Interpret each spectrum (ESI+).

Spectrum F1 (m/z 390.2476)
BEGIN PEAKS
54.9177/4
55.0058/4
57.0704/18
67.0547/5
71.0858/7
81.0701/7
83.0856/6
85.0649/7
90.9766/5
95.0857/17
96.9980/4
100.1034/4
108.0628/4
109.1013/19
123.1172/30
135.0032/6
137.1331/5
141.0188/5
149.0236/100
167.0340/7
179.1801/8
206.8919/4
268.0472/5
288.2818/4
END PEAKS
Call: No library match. No formula scored well. Fragments with one fitting formula: 141.0188 C6H5O4+, 137.1331 C10H17+, 123.1172 C9H15+, 109.1013 C8H13+, 95.0857 C7H11+, 85.0649 C5H9O+, 83.0856 C6H11+, 81.0701 C6H9+, 71.0858 C5H11+, 57.0704 C4H9+. Retention time: 255 s.

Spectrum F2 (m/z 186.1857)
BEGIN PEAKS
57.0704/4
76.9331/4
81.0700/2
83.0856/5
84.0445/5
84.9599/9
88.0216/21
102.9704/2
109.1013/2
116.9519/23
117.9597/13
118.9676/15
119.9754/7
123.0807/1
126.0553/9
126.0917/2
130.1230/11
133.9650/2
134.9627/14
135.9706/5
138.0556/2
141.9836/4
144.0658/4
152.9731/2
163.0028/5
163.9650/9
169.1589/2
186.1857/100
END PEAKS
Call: Tentative composition C11H24NO+. The call may need more than this one scan. Retention time: 259 s.

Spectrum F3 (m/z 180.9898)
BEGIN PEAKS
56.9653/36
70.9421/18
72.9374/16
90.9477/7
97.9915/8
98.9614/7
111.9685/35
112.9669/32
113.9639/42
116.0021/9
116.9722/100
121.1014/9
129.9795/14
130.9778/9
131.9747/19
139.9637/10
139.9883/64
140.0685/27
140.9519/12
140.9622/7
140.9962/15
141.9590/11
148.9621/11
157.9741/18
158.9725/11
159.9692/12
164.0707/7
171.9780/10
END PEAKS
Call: Likely inorganic or metal-containing ion. Retention time: 259 s.

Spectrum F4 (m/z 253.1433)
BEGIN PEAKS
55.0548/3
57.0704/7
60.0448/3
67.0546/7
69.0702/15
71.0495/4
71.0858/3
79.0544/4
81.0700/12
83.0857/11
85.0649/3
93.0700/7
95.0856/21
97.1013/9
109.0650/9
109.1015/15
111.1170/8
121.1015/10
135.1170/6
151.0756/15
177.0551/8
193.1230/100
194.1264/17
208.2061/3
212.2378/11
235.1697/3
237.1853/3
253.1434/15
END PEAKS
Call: C14H21O4+; most likely C14H20O4 as [M+H]+. No structure assigned. Retention time: 260 s.
Peak assignments: 57.0704: C4H9+ | 67.0546: C5H7+ | 69.0702: C5H9+ | 81.0700: C6H9+ | 83.0857: C6H11+ | 93.0700: C7H9+ | 95.0856: C7H11+ | 97.1013: C7H13+ | 109.0650: C7H9O+ | 109.1015: C8H13+ | 111.1170: C8H15+ | 121.1015: C9H13+ | 135.1170: C10H15+ | 151.0756: C9H11O2+ | 193.1230: C12H17O2+ (loss of C2H4O2) | 253.1434: precursor

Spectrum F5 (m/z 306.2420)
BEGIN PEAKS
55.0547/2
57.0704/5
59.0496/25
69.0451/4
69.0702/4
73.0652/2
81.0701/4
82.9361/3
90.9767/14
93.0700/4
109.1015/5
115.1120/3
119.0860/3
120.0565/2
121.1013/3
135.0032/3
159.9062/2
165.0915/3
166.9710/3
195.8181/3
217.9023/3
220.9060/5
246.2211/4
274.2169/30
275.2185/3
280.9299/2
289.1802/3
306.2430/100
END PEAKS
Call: Tentative composition C19H32NO2+. Retention time: 264 s.
Peak assignments: 55.0547: C4H7+ | 57.0704: C4H9+ | 59.0496: C3H7O+ | 69.0702: C5H9+ | 73.0652: C4H9O+ | 81.0701: C6H9+ | 93.0700: C7H9+ | 109.1015: C8H13+ | 115.1120: C7H15O+ | 119.0860: C9H11+ | 121.1013: C9H13+ | 165.0915: C10H13O2+ | 246.2211: C17H28N+ (loss of C2H4O2) | 274.2169: C18H28NO+ (loss of CH4O) | 306.2430: precursor

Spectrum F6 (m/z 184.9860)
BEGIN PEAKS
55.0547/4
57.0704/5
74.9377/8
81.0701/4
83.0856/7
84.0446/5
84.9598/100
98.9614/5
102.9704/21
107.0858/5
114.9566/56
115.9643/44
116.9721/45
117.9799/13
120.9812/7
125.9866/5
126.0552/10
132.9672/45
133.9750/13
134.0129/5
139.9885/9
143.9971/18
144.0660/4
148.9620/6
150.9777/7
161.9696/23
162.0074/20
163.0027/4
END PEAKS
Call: Likely inorganic or metal-containing ion. Retention time: 267 s.

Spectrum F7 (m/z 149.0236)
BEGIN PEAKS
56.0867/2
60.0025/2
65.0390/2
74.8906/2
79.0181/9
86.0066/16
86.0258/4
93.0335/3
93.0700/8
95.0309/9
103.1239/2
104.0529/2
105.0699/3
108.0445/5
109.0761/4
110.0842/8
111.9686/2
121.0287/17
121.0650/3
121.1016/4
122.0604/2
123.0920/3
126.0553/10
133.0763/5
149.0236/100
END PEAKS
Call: Composition C8H5O3+; not identified further. A better scan would help confirm this. Retention time: 271 s.

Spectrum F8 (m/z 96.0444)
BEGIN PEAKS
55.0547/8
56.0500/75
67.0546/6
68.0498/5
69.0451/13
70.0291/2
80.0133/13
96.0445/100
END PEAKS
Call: C5H6NO+; most likely C5H5NO as [M+H]+. No structure assigned. Retention time: 278 s.
Structure candidates for C5H5NO [M+H]+, most likely first: 3-hydroxypyridine, Oc1cccnc1, p=0.06 | 4-Pyridinol, O=c1cc[nH]cc1, p=0.04 | not listed, p=0.90
Peak assignments: 68.0498: C4H6N+ (loss of CO) | 80.0133: C4H2NO+ (loss of CH4) | 96.0445: precursor

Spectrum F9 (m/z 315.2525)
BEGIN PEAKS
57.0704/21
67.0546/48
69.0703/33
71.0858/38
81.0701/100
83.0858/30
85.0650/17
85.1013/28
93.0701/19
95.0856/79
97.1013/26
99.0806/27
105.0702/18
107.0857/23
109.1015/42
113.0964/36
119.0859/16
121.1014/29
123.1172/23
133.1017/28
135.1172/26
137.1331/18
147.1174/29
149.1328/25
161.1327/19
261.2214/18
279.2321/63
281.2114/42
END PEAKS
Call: C18H35O4+; most likely C18H34O4 as [M+H]+. No structure assigned. Class: Fatty Acyls. Retention time: 288 s.
Peak assignments: 57.0704: C4H9+ | 67.0546: C5H7+ | 69.0703: C5H9+ | 71.0858: C5H11+ | 81.0701: C6H9+ | 83.0858: C6H11+ | 85.0650: C5H9O+ | 85.1013: C6H13+ | 93.0701: C7H9+ | 95.0856: C7H11+ | 97.1013: C7H13+ | 99.0806: C6H11O+ | 105.0702: C8H9+ | 107.0857: C8H11+ | 109.1015: C8H13+ | 113.0964: C7H13O+ | 119.0859: C9H11+ | 121.1014: C9H13+ | 123.1172: C9H15+ | 133.1017: C10H13+ | 135.1172: C10H15+ | 137.1331: C10H17+ | 147.1174: C11H15+ | 149.1328: C11H17+ | 161.1327: C12H17+ | 261.2214: C18H29O+ (loss of 3 H2O) | 279.2321: C18H31O2+ (loss of 2 H2O) | 281.2114: C17H29O3+ (loss of CH6O)

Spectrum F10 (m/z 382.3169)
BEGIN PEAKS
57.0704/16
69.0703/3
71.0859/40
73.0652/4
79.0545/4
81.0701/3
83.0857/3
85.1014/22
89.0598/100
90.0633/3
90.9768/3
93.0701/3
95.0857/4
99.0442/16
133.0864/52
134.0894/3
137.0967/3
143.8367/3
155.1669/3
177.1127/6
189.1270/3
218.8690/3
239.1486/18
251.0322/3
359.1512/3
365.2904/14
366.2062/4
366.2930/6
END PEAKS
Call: [M+NH4]+ of C19H40O6; a weak lead is 3,6,9,12,15-Pentaoxatetracosan-1-ol, CCCCCCCCCOCCOCCOCCOCCOCCO or something close to it. Retention time: 300 s.
Structure candidates for C19H40O6 [M+NH4]+, most likely first: 3,6,9,12,15-Pentaoxatetracosan-1-ol, CCCCCCCCCOCCOCCOCCOCCOCCO, p=0.37 | CCC(C)CCCCCOCCOCCOCCOCCOCCO, p=0.07 | CCCCCCC(C)COCCOCCOCCOCCOCCO, p=0.07 | CCCC(C)CCCCOCCOCCOCCOCCOCCO, p=0.05 | CCCCCC(C)CCOCCOCCOCCOCCOCCO, p=0.05 | not listed, p=0.39
Peak assignments: 57.0704: C4H9+ | 71.0859: C5H11+ | 85.1014: C6H13+ | 89.0598: C4H9O2+ | 95.0857: C7H11+ | 99.0442: C5H7O2+ | 133.0864: C6H13O3+ | 177.1127: C8H17O4+ | 239.1486: C10H23O6+ | 365.2904: C19H41O6+ (loss of NH3)

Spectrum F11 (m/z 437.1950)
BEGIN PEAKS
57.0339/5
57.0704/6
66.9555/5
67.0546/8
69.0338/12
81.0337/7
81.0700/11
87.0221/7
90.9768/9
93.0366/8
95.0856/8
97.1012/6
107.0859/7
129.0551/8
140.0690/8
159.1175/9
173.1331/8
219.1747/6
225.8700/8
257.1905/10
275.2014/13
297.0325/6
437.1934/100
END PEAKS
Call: Tentative composition C24H30NaO6+. A better scan would help confirm this. Retention time: 301 s.
Peak assignments: 57.0339: C3H5O+ | 57.0704: C4H9+ | 67.0546: C5H7+ | 69.0338: C4H5O+ | 81.0337: C5H5O+ | 81.0700: C6H9+ | 95.0856: C7H11+ | 97.1012: C7H13+ | 107.0859: C8H11+ | 129.0551: C6H9O3+ | 159.1175: C12H15+ | 173.1331: C13H17+ | 219.1747: C15H23O+ | 257.1905: C18H25O+ | 275.2014: C18H27O2+ | 437.1934: precursor

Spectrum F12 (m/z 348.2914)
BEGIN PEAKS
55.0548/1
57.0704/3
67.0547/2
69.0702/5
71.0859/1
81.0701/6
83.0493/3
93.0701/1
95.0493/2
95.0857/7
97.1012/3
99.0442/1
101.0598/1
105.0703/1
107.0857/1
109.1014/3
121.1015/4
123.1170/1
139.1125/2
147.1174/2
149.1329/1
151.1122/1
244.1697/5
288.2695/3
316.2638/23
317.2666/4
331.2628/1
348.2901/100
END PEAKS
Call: Tentative composition C22H38NO2+. Retention time: 302 s.
Peak assignments: 55.0548: C4H7+ | 57.0704: C4H9+ | 67.0547: C5H7+ | 69.0702: C5H9+ | 71.0859: C5H11+ | 81.0701: C6H9+ | 83.0493: C5H7O+ | 93.0701: C7H9+ | 95.0493: C6H7O+ | 95.0857: C7H11+ | 97.1012: C7H13+ | 99.0442: C5H7O2+ | 101.0598: C5H9O2+ | 105.0703: C8H9+ | 107.0857: C8H11+ | 109.1014: C8H13+ | 121.1015: C9H13+ | 123.1170: C9H15+ | 139.1125: C9H15O+ | 147.1174: C11H15+ | 149.1329: C11H17+ | 151.1122: C10H15O+ | 288.2695: C20H34N+ (loss of C2H4O2) | 316.2638: C21H34NO+ (loss of CH4O) | 331.2628: C22H35O2+ (loss of NH3) | 348.2901: precursor

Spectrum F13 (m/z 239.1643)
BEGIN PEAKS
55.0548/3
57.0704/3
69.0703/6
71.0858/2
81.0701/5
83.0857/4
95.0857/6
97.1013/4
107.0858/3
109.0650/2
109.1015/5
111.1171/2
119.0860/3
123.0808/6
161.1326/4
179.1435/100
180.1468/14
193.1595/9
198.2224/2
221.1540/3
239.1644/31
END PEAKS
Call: [M+H]+ of C14H22O3; a weak lead is 3,4-Dimethyl-5-pentyl-2-furanpropanoic acid, CCCCCc1oc(CCC(=O)O)c(C)c1C or something close to it. Retention time: 309 s.
Structure candidates for C14H22O3 [M+H]+, most likely first: 3,4-Dimethyl-5-pentyl-2-furanpropanoic acid, CCCCCc1oc(CCC(=O)O)c(C)c1C, p=0.42 | not listed, p=0.58
Peak assignments: 69.0703: C5H9+ | 81.0701: C6H9+ | 83.0857: C6H11+ | 95.0857: C7H11+ | 109.1015: C8H13+ | 123.0808: C8H11O+ | 179.1435: C12H19O+ (loss of C2H4O2) | 193.1595: C13H21O+ (loss of CH2O2) | 239.1644: precursor

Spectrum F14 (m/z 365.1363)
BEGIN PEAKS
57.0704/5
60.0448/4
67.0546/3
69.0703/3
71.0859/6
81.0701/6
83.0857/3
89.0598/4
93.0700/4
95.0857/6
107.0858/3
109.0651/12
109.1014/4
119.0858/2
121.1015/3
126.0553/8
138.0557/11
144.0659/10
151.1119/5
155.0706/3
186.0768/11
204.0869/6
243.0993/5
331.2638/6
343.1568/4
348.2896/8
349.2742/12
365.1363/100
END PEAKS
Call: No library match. No formula scored well. Fragments with one fitting formula: 155.0706 C8H11O3+, 151.1119 C10H15O+, 144.0659 C6H10NO3+, 138.0557 C7H8NO2+, 126.0553 C6H8NO2+, 121.1015 C9H13+, 119.0858 C9H11+, 109.1014 C8H13+, 109.0651 C7H9O+, 107.0858 C8H11+, 95.0857 C7H11+, 93.0700 C7H9+, 89.0598 C4H9O2+, 83.0857 C6H11+, 81.0701 C6H9+, 71.0859 C5H11+, 69.0703 C5H9+, 67.0546 C5H7+, 60.0448 C2H6NO+, 57.0704 C4H9+. Retention time: 317 s.

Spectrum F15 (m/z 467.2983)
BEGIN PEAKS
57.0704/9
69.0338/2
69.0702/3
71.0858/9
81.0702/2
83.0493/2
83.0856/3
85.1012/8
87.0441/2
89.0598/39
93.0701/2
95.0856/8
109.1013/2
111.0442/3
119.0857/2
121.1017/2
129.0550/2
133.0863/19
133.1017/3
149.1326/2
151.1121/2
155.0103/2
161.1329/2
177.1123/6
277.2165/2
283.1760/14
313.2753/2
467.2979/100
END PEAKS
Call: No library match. Tentative formulas, best first: C24H44NaO7+ (score 0.23, explains 100%). Fragments with one fitting formula: 161.1329 C12H17+, 151.1121 C10H15O+, 133.1017 C10H13+, 133.0863 C6H13O3+, 129.0550 C6H9O3+, 121.1017 C9H13+, 111.0442 C6H7O2+, 109.1013 C8H13+, 95.0856 C7H11+, 93.0701 C7H9+, 89.0598 C4H9O2+, 85.1012 C6H13+, 83.0856 C6H11+, 83.0493 C5H7O+, 81.0702 C6H9+, 71.0858 C5H11+, 69.0702 C5H9+, 69.0338 C4H5O+, 57.0704 C4H9+. Retention time: 318 s.

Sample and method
Sample origin: Mus musculus
Mass spectrometer: Q Exactive
Study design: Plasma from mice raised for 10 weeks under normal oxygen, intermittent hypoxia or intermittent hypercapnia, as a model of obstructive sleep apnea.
Time: 10 weeks
Material: blood plasma
Data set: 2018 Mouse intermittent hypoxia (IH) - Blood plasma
Keywords: intermittent hypoxia, Blood plasma
